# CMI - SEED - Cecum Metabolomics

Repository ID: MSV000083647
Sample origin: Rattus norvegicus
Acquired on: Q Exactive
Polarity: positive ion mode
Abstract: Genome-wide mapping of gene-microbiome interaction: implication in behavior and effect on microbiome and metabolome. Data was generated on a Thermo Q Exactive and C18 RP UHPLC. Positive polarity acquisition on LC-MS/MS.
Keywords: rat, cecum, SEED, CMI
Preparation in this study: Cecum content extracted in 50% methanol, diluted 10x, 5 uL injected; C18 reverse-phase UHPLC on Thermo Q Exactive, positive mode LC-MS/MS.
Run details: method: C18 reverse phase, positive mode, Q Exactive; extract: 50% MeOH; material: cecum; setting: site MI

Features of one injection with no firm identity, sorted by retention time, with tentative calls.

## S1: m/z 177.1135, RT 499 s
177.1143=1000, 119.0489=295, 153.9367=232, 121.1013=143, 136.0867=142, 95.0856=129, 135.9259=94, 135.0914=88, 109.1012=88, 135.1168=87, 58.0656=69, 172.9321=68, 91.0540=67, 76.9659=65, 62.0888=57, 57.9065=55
Tentative composition C9H13N4+. A better scan would help confirm this.

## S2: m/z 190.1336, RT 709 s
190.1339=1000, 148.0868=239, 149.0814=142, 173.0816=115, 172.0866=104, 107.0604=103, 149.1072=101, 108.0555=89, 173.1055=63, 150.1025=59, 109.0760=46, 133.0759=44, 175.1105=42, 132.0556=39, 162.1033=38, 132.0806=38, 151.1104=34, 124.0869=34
Tentative composition C11H16N3+. A better scan would help confirm this.

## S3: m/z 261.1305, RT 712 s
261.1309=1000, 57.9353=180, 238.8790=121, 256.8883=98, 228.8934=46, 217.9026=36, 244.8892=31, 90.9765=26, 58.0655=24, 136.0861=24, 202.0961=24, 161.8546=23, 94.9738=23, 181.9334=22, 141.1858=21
Reads as inorganic or metal-containing ion.
